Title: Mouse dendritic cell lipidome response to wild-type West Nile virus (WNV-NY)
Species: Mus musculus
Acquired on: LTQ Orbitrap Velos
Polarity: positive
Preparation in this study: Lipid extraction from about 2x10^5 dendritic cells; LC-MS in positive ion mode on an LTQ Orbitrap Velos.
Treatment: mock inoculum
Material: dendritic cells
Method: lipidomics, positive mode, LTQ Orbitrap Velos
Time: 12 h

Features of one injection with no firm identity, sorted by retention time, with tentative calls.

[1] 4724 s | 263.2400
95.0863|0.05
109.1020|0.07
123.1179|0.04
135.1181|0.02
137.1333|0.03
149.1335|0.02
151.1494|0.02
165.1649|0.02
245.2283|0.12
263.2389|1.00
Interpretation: Likely the lipid FA 18:2 (C18H32O2, [M+H-H2O]+).
Peak assignments: 263.2389 precursor | 245.2283 C18H29+ (loss of H2O) | 165.1649 C12H21+ (loss of C6H10O) | 151.1494 C11H19+ | 149.1335 C11H17+ | 137.1333 C10H17+ | 135.1181 C10H15+ | 123.1179 C9H15+ | 109.1020 C8H13+ | 95.0863 C7H11+

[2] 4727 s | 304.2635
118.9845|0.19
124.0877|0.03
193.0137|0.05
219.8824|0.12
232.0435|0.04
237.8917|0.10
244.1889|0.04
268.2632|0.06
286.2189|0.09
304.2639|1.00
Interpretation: Composition C18H35NNaO+; not identified further. This ion alone may not settle the call.

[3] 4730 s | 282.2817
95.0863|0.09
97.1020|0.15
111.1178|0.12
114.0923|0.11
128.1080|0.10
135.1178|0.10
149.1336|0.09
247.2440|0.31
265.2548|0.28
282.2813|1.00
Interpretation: A weak lead: FA 18:1 amide, C18H35NO, [M+H]+.
Peak assignments: 282.2813 precursor | 265.2548 C18H33O+ (loss of NH3) | 247.2440 C18H31+ (loss of H2O + NH3) | 149.1336 C11H17+ | 135.1178 C10H15+ | 128.1080 C7H14NO+ | 114.0923 C6H12NO+ | 111.1178 C8H15+ | 97.1020 C7H13+ | 95.0863 C7H11+

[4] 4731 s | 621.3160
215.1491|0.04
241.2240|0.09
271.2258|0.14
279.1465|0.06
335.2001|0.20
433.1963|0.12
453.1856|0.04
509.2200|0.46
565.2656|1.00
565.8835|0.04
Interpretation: Composition C33H51O7P2+; not identified further. A better scan would help confirm this.

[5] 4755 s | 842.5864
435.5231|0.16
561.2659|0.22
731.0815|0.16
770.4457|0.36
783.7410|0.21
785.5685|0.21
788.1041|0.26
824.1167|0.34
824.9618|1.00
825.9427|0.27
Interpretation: Best ion formula, uncertain: C50H76N5O6+. This ion alone may not settle the call.

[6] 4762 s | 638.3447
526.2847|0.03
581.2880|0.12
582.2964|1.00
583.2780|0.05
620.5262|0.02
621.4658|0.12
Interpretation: Candidate ion formulas, none certain: C29H52NO14+ 0.22.

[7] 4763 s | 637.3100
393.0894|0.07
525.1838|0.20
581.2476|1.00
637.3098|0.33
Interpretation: Candidate ion formulas, none certain: C33H49O10S+ 0.15; C29H49O15+ 0.15. Losses from the precursor: C4H8 to 581.2476.

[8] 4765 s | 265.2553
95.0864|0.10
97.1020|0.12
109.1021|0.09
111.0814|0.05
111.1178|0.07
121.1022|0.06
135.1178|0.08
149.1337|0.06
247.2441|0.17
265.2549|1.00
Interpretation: Composition C18H33O+; not identified further. Class: Fatty Acyls.
Peak assignments: 265.2549 precursor | 247.2441 C18H31+ (loss of H2O) | 149.1337 C11H17+ | 135.1178 C10H15+ | 121.1022 C9H13+ | 111.1178 C8H15+ | 111.0814 C7H11O+ | 109.1021 C8H13+ | 97.1020 C7H13+ | 95.0864 C7H11+

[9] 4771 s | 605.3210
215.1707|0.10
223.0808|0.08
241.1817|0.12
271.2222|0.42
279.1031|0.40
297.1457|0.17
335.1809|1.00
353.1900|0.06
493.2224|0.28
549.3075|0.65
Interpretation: Composition C33H51O6P2+; not identified further. A better scan would help confirm this.

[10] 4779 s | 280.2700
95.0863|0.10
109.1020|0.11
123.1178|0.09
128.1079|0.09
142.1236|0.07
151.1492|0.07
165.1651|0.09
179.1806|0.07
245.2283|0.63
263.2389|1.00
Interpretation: Unassigned.

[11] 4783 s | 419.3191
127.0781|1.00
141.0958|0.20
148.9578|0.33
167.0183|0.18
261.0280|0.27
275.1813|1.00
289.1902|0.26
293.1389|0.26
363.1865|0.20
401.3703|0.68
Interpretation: Best ion formula, uncertain: C26H43O4+. A better scan would help confirm this. Some main peaks are unassigned, so the spectrum may be mixed.

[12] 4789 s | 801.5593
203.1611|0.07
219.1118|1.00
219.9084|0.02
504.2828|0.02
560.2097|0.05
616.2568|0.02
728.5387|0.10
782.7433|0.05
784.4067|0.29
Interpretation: [M+NH4]+ of C48H69N3O6; best candidate, uncertain: Irganox 3114, CC(C)(C)c1cc(Cn2c(=O)n(Cc3cc(C(C)(C)C)c(O)c(C(C)(C)C)c3)c(=O)n(Cc3cc(C(C)(C)C)c(O)c(C(C)(C)C)c3)c2=O)cc(C(C)(C)C)c1O. A better scan would help confirm this.
Candidates for C48H69N3O6 [M+NH4]+, with the chance of each: Irganox 3114, CC(C)(C)c1cc(Cn2c(=O)n(Cc3cc(C(C)(C)C)c(O)c(C(C)(C)C)c3)c(=O)n(Cc3cc(C(C)(C)C)c(O)c(C(C)(C)C)c3)c2=O)cc(C(C)(C)C)c1O (0.60) | something else (0.40)

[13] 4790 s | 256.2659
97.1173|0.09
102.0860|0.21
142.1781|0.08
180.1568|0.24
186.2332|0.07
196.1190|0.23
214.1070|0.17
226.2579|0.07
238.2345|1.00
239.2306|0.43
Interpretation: Best ion formula, uncertain: C16H34NO+. Some main peaks are unassigned, so the spectrum may be mixed.

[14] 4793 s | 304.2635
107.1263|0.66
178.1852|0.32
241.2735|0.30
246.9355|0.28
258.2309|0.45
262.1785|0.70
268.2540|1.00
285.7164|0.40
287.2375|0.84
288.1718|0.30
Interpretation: Composition C18H35NNaO+; not identified further. This ion alone may not settle the call. Some main peaks are unassigned, so the spectrum may be mixed.

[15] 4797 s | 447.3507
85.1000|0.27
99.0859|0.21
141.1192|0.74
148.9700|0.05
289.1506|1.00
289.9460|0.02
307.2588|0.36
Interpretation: Best ion formula, uncertain: C28H47O4+. Some main peaks are unassigned, so the spectrum may be mixed.
